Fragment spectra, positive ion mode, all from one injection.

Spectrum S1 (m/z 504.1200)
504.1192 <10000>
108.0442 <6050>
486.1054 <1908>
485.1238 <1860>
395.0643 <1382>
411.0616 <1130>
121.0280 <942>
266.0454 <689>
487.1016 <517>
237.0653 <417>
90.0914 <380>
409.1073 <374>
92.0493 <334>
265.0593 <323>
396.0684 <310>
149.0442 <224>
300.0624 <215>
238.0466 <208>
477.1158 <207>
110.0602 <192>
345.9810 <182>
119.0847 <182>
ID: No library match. No formula scored well. By mass alone: 92.0493 C6H6N+, 90.0914 C4H12NO+. It comes off at 1.6 min.

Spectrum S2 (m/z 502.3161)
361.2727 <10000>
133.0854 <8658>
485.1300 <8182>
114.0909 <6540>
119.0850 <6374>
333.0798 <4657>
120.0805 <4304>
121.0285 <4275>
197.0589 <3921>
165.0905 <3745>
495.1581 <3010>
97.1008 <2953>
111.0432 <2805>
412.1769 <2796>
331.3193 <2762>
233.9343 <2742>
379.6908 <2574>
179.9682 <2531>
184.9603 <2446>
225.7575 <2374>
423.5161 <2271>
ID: Best ion formula, uncertain: C29H44NO6+. A better scan would help confirm this. It comes off at 0.4 min.
Assigned peaks: 97.1008 = C7H13+; 111.0432 = C6H7O2+; 114.0909 = C6H12NO+; 119.0850 = C9H11+; 120.0805 = C8H10N+; 121.0285 = C7H5O2+; 165.0905 = C10H13O2+; 197.0589 = C13H9O2+; 361.2727 = C23H37O3+

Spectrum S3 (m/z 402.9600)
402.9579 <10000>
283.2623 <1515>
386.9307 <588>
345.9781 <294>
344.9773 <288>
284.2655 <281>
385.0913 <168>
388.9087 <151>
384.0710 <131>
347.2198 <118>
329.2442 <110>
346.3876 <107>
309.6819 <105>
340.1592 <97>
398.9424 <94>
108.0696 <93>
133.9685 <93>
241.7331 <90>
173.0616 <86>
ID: Reads as inorganic or metal-containing ion. A better scan would help confirm this. It comes off at 1.1 min.

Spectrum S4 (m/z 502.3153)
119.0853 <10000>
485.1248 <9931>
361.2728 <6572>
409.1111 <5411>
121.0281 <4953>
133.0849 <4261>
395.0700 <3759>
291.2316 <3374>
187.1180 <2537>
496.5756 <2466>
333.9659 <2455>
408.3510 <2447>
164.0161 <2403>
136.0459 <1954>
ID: Best ion formula, uncertain: C29H44NO6+. A better scan would help confirm this. It comes off at 1.6 min.

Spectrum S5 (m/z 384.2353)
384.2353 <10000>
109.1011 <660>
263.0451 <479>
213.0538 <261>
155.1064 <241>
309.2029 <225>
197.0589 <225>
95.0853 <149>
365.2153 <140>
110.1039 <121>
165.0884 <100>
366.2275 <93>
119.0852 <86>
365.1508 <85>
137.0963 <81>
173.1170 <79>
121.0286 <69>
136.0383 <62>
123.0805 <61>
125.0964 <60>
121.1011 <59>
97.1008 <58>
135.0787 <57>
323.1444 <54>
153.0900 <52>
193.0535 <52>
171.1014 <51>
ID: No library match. No formula scored well. Mass differences fit C2H5NO2 to 309.2029. By mass alone: 137.0963 C9H13O+, 125.0964 C8H13O+, 123.0805 C8H11O+, 121.1011 C9H13+, 119.0852 C9H11+, 109.1011 C8H13+, 97.1008 C7H13+, 95.0853 C7H11+. It comes off at 0.5 min.

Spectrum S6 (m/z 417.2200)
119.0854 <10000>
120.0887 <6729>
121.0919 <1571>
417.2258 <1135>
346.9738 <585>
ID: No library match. Formula candidates: C23H33N2O3S+ (score 0.14, explains 66%). By mass alone: 119.0854 C9H11+. It comes off at 1.1 min.

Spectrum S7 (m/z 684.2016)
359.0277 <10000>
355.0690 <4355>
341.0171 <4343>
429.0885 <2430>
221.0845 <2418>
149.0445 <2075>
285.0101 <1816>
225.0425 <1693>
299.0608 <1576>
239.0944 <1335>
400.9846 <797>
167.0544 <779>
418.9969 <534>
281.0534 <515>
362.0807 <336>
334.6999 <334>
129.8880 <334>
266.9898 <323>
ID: Reads as siloxane background ion. It comes off at 2.0 min.

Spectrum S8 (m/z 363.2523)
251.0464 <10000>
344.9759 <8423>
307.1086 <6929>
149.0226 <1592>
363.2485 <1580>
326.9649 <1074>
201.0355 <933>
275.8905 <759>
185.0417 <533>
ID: Best ion formula, uncertain: C22H35O4+. Much of the strong signal is not assigned to this ion. It comes off at 1.6 min.

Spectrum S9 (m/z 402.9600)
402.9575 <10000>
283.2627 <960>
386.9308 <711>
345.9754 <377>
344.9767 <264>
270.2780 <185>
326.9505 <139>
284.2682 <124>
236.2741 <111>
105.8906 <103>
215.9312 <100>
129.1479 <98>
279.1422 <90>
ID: Reads as inorganic or metal-containing ion. A better scan would help confirm this. It comes off at 2.2 min.

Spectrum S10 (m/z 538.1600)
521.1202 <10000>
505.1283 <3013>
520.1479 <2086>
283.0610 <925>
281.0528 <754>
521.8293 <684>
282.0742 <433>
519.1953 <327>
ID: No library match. Formula candidates: C30H24N3O7+ (score 0.15, explains 67%). Mass differences fit H2O to 520.1479. It comes off at 2.7 min.

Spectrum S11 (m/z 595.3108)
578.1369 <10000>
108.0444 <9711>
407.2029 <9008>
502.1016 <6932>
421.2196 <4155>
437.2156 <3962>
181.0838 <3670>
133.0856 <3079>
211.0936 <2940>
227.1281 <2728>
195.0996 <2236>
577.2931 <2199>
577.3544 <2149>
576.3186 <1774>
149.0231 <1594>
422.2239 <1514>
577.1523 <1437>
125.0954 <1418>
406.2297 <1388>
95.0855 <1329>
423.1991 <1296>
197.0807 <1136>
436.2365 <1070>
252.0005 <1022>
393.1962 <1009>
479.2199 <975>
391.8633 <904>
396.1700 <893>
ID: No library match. No formula scored well. By mass alone: 108.0444 C6H6NO+, 95.0855 C7H11+. It comes off at 0.5 min.

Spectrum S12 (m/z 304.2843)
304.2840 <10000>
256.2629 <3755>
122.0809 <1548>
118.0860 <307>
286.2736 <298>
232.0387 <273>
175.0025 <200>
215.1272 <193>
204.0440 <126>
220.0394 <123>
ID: [M+H]+ of C17H37NO3; a weak lead is N,N-bis(2-hydroxyethyl)tridecan-1-amine oxide, CCCCCCCCCCCCC[N+]([O-])(CCO)CCO or something close to it. Class: Organonitrogen compounds. It comes off at 0.8 min.
Assigned peaks: 118.0860 = C5H12NO2+; 122.0809 = C4H12NO3+; 256.2629 = C16H34NO+ (loss of CH4O2); 286.2736 = C17H36NO2+ (loss of H2O); 304.2840 = precursor
Ranked candidates for C17H37NO3 [M+H]+: 0.39 N,N-bis(2-hydroxyethyl)tridecan-1-amine oxide, CCCCCCCCCCCCC[N+]([O-])(CCO)CCO; 0.61 none of these

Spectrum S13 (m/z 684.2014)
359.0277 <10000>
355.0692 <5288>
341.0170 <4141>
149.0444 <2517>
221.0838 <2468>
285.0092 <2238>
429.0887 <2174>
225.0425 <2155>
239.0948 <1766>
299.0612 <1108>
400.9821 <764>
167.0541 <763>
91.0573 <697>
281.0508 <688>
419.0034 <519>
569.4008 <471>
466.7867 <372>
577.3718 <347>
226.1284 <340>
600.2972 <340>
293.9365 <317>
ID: Reads as siloxane background ion. It comes off at 0.9 min.

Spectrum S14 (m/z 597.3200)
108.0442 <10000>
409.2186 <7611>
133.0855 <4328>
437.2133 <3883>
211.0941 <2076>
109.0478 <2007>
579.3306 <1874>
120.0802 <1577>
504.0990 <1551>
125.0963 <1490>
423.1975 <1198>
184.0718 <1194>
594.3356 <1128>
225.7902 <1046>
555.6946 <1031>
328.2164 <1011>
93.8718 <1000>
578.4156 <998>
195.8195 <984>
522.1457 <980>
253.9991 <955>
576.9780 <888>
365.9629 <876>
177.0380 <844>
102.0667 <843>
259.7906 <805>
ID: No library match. No formula scored well. By mass alone: 125.0963 C8H13O+, 120.0802 C8H10N+. It comes off at 0.5 min.

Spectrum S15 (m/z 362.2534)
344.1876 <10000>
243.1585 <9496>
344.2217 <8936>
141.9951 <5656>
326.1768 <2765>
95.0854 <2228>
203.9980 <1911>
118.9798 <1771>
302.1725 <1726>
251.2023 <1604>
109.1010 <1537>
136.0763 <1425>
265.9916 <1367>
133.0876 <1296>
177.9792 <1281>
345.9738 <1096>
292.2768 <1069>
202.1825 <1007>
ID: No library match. No formula scored well. By mass alone: 136.0763 C8H10NO+, 109.1010 C8H13+, 95.0854 C7H11+. It comes off at 0.6 min.

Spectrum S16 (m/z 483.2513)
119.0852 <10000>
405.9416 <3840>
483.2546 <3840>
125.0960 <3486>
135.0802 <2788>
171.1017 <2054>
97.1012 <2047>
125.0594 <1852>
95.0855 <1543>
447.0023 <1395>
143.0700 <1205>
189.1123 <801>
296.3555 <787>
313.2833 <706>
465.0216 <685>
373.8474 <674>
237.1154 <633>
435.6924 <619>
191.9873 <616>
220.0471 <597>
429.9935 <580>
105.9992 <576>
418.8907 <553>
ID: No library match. No formula scored well. By mass alone: 171.1017 C9H15O3+, 119.0852 C9H11+, 97.1012 C7H13+, 95.0855 C7H11+. It comes off at 0.7 min.

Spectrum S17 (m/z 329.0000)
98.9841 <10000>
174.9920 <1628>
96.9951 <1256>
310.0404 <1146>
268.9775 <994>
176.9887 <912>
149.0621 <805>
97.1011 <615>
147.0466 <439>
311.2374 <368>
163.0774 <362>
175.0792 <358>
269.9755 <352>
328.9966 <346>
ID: [M+K]+ of C10H14N2O4S2; a weak lead is sultiame, NS(=O)(=O)c1ccc(N2CCCCS2(=O)=O)cc1 or something close to it. It comes off at 1.5 min.
Assigned peaks: 96.9951 = CH5O3S+; 97.1011 = C7H13+; 98.9841 = C2H4KO2+; 147.0466 = C6H11O2S+; 149.0621 = C6H13O2S+; 176.9887 = C6H6KN2S+
Ranked candidates for C10H14N2O4S2 [M+K]+: 0.43 sultiame, NS(=O)(=O)c1ccc(N2CCCCS2(=O)=O)cc1; 0.57 none of these

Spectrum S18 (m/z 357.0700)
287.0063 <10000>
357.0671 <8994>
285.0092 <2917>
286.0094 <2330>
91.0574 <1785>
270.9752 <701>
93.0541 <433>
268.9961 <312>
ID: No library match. Formula candidates: C18H14FN2O3S+ (score 0.25, explains 74%). It comes off at 1.2 min.

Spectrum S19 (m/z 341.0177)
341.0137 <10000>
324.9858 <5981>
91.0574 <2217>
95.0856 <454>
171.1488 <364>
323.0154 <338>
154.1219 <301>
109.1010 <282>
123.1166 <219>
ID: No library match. Formula candidates: C14H14ClN2O2S2+ (score 0.13, explains 49%). By mass alone: 95.0856 C7H11+. It comes off at 1.5 min.

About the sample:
Species: Homo sapiens
Mass spectrometer: LTQ Orbitrap Velos
Preparation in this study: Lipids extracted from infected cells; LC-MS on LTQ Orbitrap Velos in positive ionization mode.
This injection: strain: 2B4; material: cells; treatment: icSARS-CoV delta ORF6 mutant infection; time: 60 h post-infection; dose: MOI 5; method: lipidomics, positive ionization, LTQ Orbitrap Velos
Dataset: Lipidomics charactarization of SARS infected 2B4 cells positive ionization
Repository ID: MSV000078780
